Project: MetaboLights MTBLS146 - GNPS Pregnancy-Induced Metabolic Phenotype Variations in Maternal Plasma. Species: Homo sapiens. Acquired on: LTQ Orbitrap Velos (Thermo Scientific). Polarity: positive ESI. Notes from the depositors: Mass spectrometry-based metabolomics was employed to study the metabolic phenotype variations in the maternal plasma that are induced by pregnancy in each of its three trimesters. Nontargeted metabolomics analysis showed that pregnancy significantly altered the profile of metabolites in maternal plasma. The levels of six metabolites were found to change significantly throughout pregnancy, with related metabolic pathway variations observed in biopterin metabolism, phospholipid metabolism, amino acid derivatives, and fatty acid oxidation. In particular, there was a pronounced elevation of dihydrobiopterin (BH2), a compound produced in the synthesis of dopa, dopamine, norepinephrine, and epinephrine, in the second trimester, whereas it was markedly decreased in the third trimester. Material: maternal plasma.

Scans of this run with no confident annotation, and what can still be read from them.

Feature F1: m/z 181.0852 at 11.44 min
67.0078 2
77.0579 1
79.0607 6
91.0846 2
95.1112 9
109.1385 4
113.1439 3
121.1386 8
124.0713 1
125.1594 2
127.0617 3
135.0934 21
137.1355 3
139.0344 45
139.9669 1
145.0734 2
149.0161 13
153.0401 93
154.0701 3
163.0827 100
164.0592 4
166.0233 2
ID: Tentative composition C10H13O3+. This scan alone may not settle the call. Some main peaks are unassigned, so the spectrum may be mixed.

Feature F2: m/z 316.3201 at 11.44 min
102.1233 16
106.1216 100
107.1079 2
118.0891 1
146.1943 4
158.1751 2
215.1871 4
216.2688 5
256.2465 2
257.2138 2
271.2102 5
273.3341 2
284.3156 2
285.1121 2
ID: Tentative composition C19H42NO2+. This scan alone may not settle the call. Some main peaks are unassigned, so the spectrum may be mixed.

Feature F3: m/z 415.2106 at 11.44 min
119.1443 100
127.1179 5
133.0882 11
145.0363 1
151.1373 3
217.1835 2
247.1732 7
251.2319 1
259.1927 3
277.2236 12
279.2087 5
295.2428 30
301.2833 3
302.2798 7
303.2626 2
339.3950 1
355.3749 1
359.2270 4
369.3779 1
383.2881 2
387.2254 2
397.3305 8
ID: Tentative composition C22H32NaO6+. This scan alone may not settle the call. Some main peaks are unassigned, so the spectrum may be mixed.

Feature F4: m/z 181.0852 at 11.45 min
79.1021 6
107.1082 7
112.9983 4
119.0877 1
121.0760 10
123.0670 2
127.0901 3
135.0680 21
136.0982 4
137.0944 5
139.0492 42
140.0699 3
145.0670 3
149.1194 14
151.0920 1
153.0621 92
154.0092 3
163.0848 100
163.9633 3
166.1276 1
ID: Tentative composition C10H13O3+. This scan alone may not settle the call. Some main peaks are unassigned, so the spectrum may be mixed.

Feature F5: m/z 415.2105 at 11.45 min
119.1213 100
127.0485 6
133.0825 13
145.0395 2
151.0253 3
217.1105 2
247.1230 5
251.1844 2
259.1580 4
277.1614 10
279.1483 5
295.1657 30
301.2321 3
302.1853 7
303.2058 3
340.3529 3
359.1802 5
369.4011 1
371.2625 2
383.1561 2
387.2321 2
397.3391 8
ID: Tentative composition C22H32NaO6+. This scan alone may not settle the call. Some main peaks are unassigned, so the spectrum may be mixed.

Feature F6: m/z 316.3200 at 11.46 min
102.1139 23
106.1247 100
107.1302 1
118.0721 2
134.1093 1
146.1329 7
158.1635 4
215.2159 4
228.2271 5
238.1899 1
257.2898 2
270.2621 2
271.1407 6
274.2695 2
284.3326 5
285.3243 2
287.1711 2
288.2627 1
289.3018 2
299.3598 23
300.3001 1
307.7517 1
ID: Tentative composition C19H42NO2+. This scan alone may not settle the call. Some main peaks are unassigned, so the spectrum may be mixed.

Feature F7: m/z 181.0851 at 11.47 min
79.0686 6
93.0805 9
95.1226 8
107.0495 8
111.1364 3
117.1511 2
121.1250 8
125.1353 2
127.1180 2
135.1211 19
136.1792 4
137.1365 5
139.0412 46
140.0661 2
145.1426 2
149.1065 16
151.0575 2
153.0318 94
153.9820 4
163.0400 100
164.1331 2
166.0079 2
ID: Tentative composition C10H13O3+. This scan alone may not settle the call. Some main peaks are unassigned, so the spectrum may be mixed.

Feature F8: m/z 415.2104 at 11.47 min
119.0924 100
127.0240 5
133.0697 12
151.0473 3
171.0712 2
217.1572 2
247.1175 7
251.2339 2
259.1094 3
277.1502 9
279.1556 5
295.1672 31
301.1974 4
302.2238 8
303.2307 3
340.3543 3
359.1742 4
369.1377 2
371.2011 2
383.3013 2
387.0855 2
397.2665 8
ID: Tentative composition C24H31O6+. This scan alone may not settle the call.

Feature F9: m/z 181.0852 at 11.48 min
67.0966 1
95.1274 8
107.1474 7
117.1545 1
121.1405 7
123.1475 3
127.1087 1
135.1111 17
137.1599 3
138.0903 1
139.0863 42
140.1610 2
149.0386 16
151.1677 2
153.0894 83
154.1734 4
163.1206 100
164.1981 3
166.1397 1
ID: Tentative composition C10H13O3+. This scan alone may not settle the call. Some main peaks are unassigned, so the spectrum may be mixed.

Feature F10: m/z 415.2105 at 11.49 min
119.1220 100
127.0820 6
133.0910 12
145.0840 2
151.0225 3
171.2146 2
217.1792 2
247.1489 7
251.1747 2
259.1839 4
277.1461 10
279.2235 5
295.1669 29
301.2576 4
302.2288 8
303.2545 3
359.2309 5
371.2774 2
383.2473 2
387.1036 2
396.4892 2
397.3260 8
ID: Tentative composition C22H32NaO6+. This scan alone may not settle the call. Some main peaks are unassigned, so the spectrum may be mixed.

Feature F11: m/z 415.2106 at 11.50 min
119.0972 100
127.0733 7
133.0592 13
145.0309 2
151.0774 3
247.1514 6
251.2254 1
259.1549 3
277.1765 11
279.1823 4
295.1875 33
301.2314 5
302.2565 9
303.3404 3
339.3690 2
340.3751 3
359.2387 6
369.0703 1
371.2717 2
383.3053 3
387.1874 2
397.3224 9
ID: Tentative composition C24H31O6+. This scan alone may not settle the call. Some main peaks are unassigned, so the spectrum may be mixed.

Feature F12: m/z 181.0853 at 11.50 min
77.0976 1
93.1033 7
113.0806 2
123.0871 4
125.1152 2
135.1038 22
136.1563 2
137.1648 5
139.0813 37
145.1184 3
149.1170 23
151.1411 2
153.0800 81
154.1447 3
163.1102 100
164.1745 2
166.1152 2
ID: Tentative composition C10H13O3+. This scan alone may not settle the call. Some main peaks are unassigned, so the spectrum may be mixed.

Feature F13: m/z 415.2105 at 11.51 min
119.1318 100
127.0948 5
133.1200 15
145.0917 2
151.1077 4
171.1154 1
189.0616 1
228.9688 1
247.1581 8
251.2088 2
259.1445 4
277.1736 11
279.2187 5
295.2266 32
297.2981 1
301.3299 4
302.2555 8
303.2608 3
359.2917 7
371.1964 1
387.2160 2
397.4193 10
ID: Tentative composition C24H31O6+. This scan alone may not settle the call. Some main peaks are unassigned, so the spectrum may be mixed.

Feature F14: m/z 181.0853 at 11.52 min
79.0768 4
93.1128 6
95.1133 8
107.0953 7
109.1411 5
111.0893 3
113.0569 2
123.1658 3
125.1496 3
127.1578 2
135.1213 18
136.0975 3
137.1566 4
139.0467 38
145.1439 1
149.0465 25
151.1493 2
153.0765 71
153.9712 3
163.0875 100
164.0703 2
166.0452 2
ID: Tentative composition C10H13O3+. This scan alone may not settle the call. Some main peaks are unassigned, so the spectrum may be mixed.

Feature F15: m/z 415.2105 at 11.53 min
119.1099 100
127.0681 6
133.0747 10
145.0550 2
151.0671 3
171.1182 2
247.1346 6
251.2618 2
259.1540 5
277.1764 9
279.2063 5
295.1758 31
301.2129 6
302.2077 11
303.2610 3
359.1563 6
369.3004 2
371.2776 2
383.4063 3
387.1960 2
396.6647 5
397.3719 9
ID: Tentative composition C24H31O6+. This scan alone may not settle the call. Some main peaks are unassigned, so the spectrum may be mixed.

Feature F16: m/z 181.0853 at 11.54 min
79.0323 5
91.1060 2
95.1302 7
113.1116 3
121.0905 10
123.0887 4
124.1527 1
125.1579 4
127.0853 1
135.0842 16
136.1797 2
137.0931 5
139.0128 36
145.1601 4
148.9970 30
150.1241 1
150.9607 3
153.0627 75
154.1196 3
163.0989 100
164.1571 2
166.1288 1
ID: Tentative composition C10H13O3+. This scan alone may not settle the call. Some main peaks are unassigned, so the spectrum may be mixed.

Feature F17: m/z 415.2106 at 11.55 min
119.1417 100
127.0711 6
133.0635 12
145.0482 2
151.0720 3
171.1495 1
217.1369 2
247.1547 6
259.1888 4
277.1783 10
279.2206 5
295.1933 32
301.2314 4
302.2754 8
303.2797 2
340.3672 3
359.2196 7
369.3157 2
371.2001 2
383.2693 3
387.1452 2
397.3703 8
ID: Tentative composition C24H31O6+. This scan alone may not settle the call. Some main peaks are unassigned, so the spectrum may be mixed.

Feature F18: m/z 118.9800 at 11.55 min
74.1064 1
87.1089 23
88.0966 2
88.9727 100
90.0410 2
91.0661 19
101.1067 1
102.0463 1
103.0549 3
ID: Reads as inorganic or metal-containing ion. This scan alone may not settle the call. Confidence 0.78.

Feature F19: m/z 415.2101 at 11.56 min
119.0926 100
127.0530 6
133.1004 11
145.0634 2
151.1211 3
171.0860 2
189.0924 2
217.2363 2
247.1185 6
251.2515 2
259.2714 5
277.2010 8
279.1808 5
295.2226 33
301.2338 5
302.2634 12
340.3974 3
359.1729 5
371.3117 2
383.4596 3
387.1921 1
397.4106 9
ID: Tentative composition C24H31O6+. This scan alone may not settle the call.

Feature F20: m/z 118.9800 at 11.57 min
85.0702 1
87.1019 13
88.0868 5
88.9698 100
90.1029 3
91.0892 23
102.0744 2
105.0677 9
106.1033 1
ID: Reads as inorganic or metal-containing ion. This scan alone may not settle the call. Confidence 0.78.

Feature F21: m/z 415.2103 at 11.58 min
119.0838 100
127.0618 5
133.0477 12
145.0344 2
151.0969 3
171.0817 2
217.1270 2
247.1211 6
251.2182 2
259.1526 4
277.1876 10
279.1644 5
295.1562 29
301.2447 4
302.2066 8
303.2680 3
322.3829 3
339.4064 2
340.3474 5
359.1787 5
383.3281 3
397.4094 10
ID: Tentative composition C24H31O6+. This scan alone may not settle the call. Some main peaks are unassigned, so the spectrum may be mixed.

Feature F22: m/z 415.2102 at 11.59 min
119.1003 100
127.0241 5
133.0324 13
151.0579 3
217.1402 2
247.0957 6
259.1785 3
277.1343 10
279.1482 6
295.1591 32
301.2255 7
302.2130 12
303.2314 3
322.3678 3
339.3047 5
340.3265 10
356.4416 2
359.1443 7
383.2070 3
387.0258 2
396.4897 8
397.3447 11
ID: Tentative composition C24H31O6+. This scan alone may not settle the call. Some main peaks are unassigned, so the spectrum may be mixed.
